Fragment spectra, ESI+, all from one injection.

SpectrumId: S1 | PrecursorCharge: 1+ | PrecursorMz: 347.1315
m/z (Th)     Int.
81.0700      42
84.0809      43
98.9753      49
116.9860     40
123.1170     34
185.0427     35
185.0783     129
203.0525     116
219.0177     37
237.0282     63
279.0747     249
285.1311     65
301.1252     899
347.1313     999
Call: Likely formula C13H24O9 ([M+Na]+, ion C13H24NaO9+). This scan alone may not settle the call. Retention time: 8.2 min.
Structure candidates for C13H24O9 [M+Na]+, most likely first: O=C(O)C(O)CCCCCOC1OC(CO)C(O)C(O)C1O (in silico): 0.10; other: 0.90
Peak assignments: 81.0700 C6H9+; 185.0783 C7H14NaO4+ (C6H10O5 lost); 203.0525 C6H12NaO6+ (C7H12O3 lost); 285.1311 C12H22NaO6+ (CH2O3 lost); 301.1252 C12H22NaO7+ (CH2O2 lost); 347.1313 precursor

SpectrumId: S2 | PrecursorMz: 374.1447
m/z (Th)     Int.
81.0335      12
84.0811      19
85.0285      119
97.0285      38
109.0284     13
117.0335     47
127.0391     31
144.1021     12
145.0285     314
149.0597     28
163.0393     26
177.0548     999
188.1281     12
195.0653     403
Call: [M+NH4]+ of C16H20O9; a weak lead is COc1cc(C=CC(=O)O)ccc1OC1OC(CO)C(O)C(O)C1O or something close to it. Class: Organooxygen compounds. Retention time: 8.2 min.
Structure candidates for C16H20O9 [M+NH4]+, most likely first: COc1cc(C=CC(=O)O)ccc1OC1OC(CO)C(O)C(O)C1O: 0.61; Feruloyl Hexoside, COc1cc(C=CC(=O)OC2OC(CO)C(O)C(O)C2O)ccc1O: 0.12; other: 0.27
Peak assignments: 85.0285 C4H5O2+; 117.0335 C8H5O+; 145.0285 C9H5O2+; 177.0548 C10H9O3+ (C6H15NO6 lost); 195.0653 C10H11O4+ (C6H13NO5 lost)

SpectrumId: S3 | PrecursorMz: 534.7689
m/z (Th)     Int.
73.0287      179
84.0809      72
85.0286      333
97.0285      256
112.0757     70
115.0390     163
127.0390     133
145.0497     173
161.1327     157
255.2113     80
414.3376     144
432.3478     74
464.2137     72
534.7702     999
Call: Low-mass fragments fit 161.1327 C12H17+, 127.0390 C6H7O3+, 115.0390 C5H7O3+, 112.0757 C6H10NO+, 97.0285 C5H5O2+, 85.0286 C4H5O2+, 84.0809 C5H10N+, 73.0287 C3H5O2+. Retention time: 8.2 min.

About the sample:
Species: Solanum lycopersicum
Mass spectrometer: Q Exactive
Sample metadata: time: 1 days post planting; extract: methanol-water (1:1); material: Seedling; method: Scherzo column, positive ESI, Q Exactive
Dataset: Tomato Endophyte Positive Mode
Tags: Tomato, Endophyte
